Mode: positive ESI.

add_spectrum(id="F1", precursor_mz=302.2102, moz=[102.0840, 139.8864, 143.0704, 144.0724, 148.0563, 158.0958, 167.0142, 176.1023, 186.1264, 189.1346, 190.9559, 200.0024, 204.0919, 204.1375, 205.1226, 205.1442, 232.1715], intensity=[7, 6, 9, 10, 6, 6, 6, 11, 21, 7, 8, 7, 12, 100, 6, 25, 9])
Ranked ion formulas (unconfirmed): C19H28NO2+ (score 0.72, explains 42%). The first would be C19H27NO2 as [M+H]+. If C19H28NO2+: main product ions: 205.1226 C13H17O2+, 204.1375 C13H18NO+, 186.1264 C13H16N+, 158.0958 C11H12N+. Retention 6.2 min.

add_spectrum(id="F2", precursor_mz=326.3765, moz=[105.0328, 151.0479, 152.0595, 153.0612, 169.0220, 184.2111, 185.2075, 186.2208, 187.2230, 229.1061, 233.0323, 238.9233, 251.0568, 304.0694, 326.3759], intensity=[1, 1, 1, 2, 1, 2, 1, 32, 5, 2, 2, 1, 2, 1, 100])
Tentatively Didecyl-dimethylammonium, CCCCCCCCCC[N+](C)(C)CCCCCCCCCC or a related isomer (C22H48N, [M]+). This scan alone may not settle the call. Retention 6.5 min.
Ranked candidates for C22H48N [M]+: Didecyl-dimethylammonium, CCCCCCCCCC[N+](C)(C)CCCCCCCCCC, p=63% | dimethyl-bis(8-methylnonyl)azanium, CC(C)CCCCCCC[N+](C)(C)CCCCCCCC(C)C, p=3% | not listed, p=34%
Annotated peaks: 326.3759 precursor | 186.2208 C12H28N+

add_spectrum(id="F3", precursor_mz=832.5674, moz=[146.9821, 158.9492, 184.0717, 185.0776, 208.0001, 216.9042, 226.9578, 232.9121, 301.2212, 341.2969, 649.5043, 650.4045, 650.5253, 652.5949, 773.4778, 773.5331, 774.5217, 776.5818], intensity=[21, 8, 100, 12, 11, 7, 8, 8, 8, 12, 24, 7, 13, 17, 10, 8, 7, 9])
Likely formula C44H82NO11P ([M+H]+, ion C44H83NO11P+). Retention 7.8 min.
Ranked candidates for C44H82NO11P [M+H]+: p-isopgf2-pc, CCCCCCCCCCCCCCCC(=O)OCC(COP(=O)([O-])OCC[N+](C)(C)C)OC(=O)CCCC=CCC1C(O)CC(O)C1C=CC(O)CCCCC, p=23% | CCCCCCCCCCCCCCCCOCC(COP(=O)([O-])OCC[N+](C)(C)C)OC(=O)CCCC=CCC1C2CC(OO2)C1C=CC(CCCCC)OO, p=5% | CCC=CCC(O)C=CC1OC(O)CC(O)C1CC=CCCCC(=O)OC(COCCCCCCCCCCCCCCCC)COP(=O)([O-])OCC[N+](C)(C)C, p=3% | not listed, p=69%
Annotated peaks: 774.5217 C41H77NO10P+ | 773.5331 C42H78O10P+ | 650.4045 C32H61NO10P+ | 208.0001 C5H7NO6P+ | 184.0717 C5H15NO4P+

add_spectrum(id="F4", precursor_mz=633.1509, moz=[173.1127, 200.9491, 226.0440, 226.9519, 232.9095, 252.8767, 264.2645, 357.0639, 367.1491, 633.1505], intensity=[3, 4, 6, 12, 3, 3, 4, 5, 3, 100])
Likely siloxane background ion. This scan alone may not settle the call. Retention 8.2 min.

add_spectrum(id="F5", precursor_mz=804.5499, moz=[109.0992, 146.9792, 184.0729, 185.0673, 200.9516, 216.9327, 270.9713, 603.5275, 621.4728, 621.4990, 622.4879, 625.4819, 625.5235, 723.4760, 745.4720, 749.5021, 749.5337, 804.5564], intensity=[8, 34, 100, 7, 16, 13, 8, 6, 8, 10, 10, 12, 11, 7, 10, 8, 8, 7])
Likely formula C46H78NO8P ([M+H]+, ion C46H79NO8P+). Retention 8.3 min.
Annotated peaks: 804.5564 precursor | 745.4720 C43H70O8P+ | 723.4760 C44H68O6P+ | 625.5235 C41H69O4+ | 184.0729 C5H15NO4P+

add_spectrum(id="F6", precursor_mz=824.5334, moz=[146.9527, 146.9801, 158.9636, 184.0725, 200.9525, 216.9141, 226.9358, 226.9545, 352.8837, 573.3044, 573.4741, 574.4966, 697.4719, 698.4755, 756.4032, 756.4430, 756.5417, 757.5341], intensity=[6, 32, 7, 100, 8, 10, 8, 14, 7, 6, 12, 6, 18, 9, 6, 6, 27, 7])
Best ion formula, uncertain: C45H79NO10P+. This scan alone may not settle the call. Retention 8.4 min.
Annotated peaks: 757.5341 C42H78O9P+ | 698.4755 C38H69NO8P+ | 184.0725 C5H15NO4P+

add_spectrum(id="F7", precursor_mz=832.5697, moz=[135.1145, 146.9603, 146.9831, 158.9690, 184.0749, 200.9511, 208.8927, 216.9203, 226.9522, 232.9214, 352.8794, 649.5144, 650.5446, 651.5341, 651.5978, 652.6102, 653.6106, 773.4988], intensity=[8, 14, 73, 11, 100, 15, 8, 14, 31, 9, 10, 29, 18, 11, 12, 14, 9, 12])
Best ion formula, uncertain: C46H82NNaO8P+. The selected precursor is its M+2 isotope peak. Retention 8.4 min.

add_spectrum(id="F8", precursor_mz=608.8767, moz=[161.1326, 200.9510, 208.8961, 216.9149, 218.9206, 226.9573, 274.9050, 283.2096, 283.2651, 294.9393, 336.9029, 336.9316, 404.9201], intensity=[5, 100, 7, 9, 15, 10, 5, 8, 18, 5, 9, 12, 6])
Likely inorganic or metal-containing ion. Retention 8.5 min.

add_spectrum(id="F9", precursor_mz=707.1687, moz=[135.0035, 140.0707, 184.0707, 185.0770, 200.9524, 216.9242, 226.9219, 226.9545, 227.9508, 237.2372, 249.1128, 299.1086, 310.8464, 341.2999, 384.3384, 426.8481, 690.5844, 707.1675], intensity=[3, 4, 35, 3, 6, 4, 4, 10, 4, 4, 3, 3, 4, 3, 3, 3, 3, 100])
Likely siloxane background ion. This scan alone may not settle the call. Retention 8.6 min.

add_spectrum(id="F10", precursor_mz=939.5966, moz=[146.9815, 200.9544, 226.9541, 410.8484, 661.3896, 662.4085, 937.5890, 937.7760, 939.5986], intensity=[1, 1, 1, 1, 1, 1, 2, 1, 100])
Best ion formula, uncertain: C51H88O13P+. This scan alone may not settle the call. Retention 8.7 min.

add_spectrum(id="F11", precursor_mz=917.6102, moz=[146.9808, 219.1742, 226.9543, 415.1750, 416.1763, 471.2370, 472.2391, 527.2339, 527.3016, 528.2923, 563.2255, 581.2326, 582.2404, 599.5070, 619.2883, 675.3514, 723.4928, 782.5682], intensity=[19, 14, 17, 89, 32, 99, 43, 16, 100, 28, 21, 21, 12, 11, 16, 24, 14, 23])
[M+H]+ of C56H84O10; best candidate, uncertain: CC(C)(C)c1cc(CCC(=O)OCC(CO)(COC(=O)CCc2cc(C(C)(C)C)c(O)c(C(C)(C)C)c2)COC(=O)CCc2cc(C(C)(C)C)c(O)c(C(C)(C)C)c2)cc(C(C)(C)C)c1O. This scan alone may not settle the call. Retention 8.7 min.
Ranked candidates for C56H84O10 [M+H]+: CC(C)(C)c1cc(CCC(=O)OCC(CO)(COC(=O)CCc2cc(C(C)(C)C)c(O)c(C(C)(C)C)c2)COC(=O)CCc2cc(C(C)(C)C)c(O)c(C(C)(C)C)c2)cc(C(C)(C)C)c1O, p=68% | not listed, p=32%
Annotated peaks: 723.4928 C48H67O5+ | 675.3514 C40H51O9+ | 619.2883 C36H43O9+ | 599.5070 C39H67O4+ | 581.2326 C32H37O10+ | 563.2255 C32H35O9+ | 527.3016 C31H43O7+ | 471.2370 C27H35O7+ | 415.1750 C23H27O7+ | 219.1742 C15H23O+

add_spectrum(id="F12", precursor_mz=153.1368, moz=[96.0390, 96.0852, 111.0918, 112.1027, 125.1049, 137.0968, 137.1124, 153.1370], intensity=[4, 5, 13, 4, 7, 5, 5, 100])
Ion formula C9H17N2+; adduct and structure open. This scan alone may not settle the call. Retention 8.8 min.

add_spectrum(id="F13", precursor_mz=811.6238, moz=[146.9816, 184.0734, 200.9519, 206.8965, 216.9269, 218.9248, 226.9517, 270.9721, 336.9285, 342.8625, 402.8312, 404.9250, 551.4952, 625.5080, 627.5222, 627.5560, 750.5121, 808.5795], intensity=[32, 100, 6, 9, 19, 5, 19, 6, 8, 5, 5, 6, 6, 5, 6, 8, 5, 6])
Best ion formula, uncertain: C46H88N2O7P+. This ion alone may not settle the call. Retention 9.1 min.
Annotated peaks: 184.0734 C5H15NO4P+

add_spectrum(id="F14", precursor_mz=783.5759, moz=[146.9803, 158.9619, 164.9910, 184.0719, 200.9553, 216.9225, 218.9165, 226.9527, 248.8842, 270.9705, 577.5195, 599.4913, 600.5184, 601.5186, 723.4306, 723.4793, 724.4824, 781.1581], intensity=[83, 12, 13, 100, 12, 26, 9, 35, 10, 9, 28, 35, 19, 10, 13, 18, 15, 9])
Best ion formula, uncertain: C42H82NNaO8P+. The selected precursor is its M+1 isotope peak. Retention 9.2 min.

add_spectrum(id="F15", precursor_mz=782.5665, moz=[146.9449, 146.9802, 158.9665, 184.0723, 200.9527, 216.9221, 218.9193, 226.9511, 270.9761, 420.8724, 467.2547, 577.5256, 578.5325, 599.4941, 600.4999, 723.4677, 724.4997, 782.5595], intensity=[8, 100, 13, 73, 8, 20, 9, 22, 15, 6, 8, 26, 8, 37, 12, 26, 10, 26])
Best ion formula, uncertain: C42H82NNaO8P+. Retention 9.2 min.

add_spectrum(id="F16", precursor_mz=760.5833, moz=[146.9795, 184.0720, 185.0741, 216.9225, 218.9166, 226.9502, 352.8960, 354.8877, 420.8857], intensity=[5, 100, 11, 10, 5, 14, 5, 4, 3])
Likely the lipid PC 34:1 (C42H82NO8P, [M+H]+). This ion alone may not settle the call. Retention 9.2 min.
Annotated peaks: 184.0720 C5H15NO4P+

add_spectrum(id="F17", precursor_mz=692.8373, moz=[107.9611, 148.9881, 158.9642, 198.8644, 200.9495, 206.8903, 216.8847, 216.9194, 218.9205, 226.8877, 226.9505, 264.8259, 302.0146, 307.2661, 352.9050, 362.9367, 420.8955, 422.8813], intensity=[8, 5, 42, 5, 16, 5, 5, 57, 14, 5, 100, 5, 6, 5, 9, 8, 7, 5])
Likely inorganic or metal-containing ion. Retention 9.3 min.

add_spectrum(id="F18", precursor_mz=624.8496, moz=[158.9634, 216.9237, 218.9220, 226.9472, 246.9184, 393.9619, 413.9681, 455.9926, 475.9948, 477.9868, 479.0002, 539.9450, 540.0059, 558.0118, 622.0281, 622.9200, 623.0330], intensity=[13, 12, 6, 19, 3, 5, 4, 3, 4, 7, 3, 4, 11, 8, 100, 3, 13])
Likely inorganic or metal-containing ion. This scan alone may not settle the call. Retention 9.3 min.

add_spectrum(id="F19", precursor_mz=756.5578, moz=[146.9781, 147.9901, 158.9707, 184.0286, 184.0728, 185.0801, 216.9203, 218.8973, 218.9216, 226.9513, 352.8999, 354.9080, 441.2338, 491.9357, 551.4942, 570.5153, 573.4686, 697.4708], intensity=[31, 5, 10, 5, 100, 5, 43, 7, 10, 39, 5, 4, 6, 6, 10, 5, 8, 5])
Best ion formula, uncertain: C42H79NO8P+. This scan alone may not settle the call. Some main peaks are unassigned, so the spectrum may be mixed. Retention 9.3 min.

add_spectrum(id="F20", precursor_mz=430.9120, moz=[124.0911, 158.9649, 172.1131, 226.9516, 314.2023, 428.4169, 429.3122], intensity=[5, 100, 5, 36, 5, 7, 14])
Likely inorganic or metal-containing ion. Retention 9.4 min.

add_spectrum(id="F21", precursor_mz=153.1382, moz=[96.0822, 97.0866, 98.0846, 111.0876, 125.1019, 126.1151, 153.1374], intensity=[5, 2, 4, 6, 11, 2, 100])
Ion formula C9H17N2+; adduct and structure open. This scan alone may not settle the call. Retention 9.4 min.

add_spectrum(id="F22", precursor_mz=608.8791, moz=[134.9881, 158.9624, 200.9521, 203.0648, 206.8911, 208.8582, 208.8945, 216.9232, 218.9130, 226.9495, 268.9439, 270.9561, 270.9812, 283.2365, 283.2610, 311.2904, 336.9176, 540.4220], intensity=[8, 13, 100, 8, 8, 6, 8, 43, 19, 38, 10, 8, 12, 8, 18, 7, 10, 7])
Likely inorganic or metal-containing ion. This scan alone may not settle the call. Retention 9.6 min.

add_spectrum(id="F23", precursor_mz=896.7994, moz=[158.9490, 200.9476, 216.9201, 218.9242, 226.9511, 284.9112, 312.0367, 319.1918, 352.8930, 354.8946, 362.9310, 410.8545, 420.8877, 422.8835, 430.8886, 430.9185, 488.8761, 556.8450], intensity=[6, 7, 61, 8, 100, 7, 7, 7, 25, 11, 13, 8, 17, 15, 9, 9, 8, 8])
Reads as salt cluster ion (C12H12O24ClNa14+). Retention 9.7 min.

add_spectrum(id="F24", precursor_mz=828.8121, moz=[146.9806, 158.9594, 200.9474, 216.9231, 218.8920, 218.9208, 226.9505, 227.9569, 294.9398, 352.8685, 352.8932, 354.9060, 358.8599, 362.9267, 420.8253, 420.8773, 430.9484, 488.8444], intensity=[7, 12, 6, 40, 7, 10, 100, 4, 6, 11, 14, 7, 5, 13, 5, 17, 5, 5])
Reads as salt cluster ion (C11H11O22ClNa13+). This scan alone may not settle the call. Retention 9.7 min.

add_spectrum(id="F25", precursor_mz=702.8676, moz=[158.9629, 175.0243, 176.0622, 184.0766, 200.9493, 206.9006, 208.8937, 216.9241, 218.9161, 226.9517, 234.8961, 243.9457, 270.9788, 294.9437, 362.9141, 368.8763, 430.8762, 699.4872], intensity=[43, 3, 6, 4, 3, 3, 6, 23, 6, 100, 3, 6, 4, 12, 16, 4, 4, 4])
Reads as salt cluster ion (C10O10F15Na6+). Retention 9.7 min.

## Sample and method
Mass spectrometer: maXis
Method: positive mode LC-MS/MS, maXis
Run type: blank
Title: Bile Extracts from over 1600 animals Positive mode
Tags: Bile Acids, Animals, Bile Salts
MassIVE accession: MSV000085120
